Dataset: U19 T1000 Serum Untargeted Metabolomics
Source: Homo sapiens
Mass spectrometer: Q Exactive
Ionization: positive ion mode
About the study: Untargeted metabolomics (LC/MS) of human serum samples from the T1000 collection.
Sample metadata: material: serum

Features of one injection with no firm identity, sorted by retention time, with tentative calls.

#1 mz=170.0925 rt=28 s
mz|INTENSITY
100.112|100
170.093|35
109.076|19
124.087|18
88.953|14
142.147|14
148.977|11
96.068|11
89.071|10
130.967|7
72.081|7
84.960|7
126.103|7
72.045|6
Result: Ion formula C7H12N3O2+; adduct and structure open. Some main peaks are unassigned, so the spectrum may be mixed.

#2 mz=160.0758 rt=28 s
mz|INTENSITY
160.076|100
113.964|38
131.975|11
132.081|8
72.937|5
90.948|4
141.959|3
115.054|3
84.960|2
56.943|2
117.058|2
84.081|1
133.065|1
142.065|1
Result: Ion formula C10H10NO+; adduct and structure open.

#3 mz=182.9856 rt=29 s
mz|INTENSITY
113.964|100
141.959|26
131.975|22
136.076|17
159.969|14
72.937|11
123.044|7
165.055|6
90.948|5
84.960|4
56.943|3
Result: Likely iron adduct ion: FeC5H7N2O2+. Estimated probability 0.77.

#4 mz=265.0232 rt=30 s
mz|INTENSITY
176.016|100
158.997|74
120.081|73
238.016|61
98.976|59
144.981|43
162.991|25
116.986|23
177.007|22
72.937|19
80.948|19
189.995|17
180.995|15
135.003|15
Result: Likely calcium adduct ion: CaC7H13O8+. A better scan would help confirm this. Estimated probability 0.90.

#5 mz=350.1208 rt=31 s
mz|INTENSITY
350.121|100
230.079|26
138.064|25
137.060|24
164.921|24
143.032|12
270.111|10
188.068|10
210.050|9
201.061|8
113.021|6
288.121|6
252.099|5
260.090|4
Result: Ion formula C15H21NNaO7+; adduct and structure open. A better scan would help confirm this. Estimated probability 0.91.
Peak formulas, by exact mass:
  113.021 = C3H6NaO3+
  137.060 = C8H9O2+
  143.032 = C4H8NaO4+
  188.068 = C9H11NNaO2+
  230.079 = C11H13NNaO3+
  260.090 = C12H15NNaO4+ (C3H6O3 lost)
  270.111 = C14H17NNaO3+ (CH4O4 lost)
  288.121 = C14H19NNaO4+ (CH2O3 lost)
  350.121 = C15H21NNaO7+ (precursor)

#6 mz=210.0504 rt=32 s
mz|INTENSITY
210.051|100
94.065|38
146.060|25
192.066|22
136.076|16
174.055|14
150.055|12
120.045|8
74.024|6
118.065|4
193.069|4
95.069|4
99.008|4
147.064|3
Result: By mass alone: 99.008 C4H3O3+, 74.024 C2H4NO2+.

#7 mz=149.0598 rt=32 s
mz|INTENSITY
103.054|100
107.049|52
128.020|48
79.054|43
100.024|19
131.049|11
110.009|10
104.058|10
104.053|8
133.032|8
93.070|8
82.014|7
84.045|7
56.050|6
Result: C9H9O2+; most likely C9H8O2 as [M+H]+. No structure assigned. Estimated probability 0.81.
Candidates, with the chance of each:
  0.16 O=C(O)CC(O)c1ccccc1 as [M+H-H2O]+
  0.03 3-Isochromanone, O=C1Cc2ccccc2CO1 as [M+H]+
  0.81 not listed
Peak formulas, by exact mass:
  79.054 = C6H7+ (C3H2O2 lost)
  93.070 = C7H9+ (C2O2 lost)
  103.054 = C8H7+ (CH2O2 lost)
  107.049 = C7H7O+ (C2H2O lost)
  131.049 = C9H7O+ (H2O lost)

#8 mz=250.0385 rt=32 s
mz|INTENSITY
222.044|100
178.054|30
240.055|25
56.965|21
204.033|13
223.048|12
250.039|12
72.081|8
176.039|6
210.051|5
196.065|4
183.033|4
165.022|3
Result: Likely calcium adduct ion: CaC10H12NO4+. Estimated probability 0.67.

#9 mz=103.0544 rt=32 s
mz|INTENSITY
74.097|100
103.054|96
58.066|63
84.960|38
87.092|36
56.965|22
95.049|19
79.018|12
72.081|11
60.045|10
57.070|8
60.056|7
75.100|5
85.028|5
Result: Ion formula probably C8H7+. The call may need more than this one scan.

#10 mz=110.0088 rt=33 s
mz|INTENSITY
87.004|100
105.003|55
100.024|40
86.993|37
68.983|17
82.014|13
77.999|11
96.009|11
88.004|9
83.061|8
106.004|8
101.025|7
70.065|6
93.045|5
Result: Likely magnesium adduct ion: MgC3H4NO2+. Estimated probability 0.94.

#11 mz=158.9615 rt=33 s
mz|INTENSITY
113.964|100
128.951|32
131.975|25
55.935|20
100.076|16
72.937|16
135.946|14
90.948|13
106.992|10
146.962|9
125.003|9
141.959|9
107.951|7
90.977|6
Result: Reads as inorganic or metal-containing ion. Estimated probability 0.80.

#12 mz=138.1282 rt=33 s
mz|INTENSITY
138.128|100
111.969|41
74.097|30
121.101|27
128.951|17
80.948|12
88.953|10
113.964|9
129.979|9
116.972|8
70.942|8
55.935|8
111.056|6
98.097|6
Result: Ion formula C9H16N+; adduct and structure open.

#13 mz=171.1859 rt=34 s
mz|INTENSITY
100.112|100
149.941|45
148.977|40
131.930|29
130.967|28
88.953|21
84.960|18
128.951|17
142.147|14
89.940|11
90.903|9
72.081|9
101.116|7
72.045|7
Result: C10H23N2+; most likely C10H22N2 as [M+H]+. No structure assigned. Some main peaks are unassigned, so the spectrum may be mixed.

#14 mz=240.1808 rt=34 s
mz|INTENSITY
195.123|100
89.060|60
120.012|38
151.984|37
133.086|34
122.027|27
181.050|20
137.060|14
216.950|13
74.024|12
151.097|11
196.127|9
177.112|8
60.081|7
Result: Ion formula probably C10H26NO5+. Estimated probability 0.50.
Candidates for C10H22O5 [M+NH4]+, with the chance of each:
  0.41 3,6,9,12-Tetraoxatetradecan-1-ol, CCOCCOCCOCCOCCO
  0.59 not listed
Peak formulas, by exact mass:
  89.060 = C4H9O2+
  151.097 = C6H15O4+ (C4H11NO lost)
  177.112 = C8H17O4+ (C2H9NO lost)
  195.123 = C8H19O5+ (C2H7N lost)

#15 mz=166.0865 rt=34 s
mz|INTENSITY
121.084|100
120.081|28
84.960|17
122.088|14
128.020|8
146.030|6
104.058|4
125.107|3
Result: Ion formula C9H12NO2+; adduct and structure open. Some main peaks are unassigned, so the spectrum may be mixed.
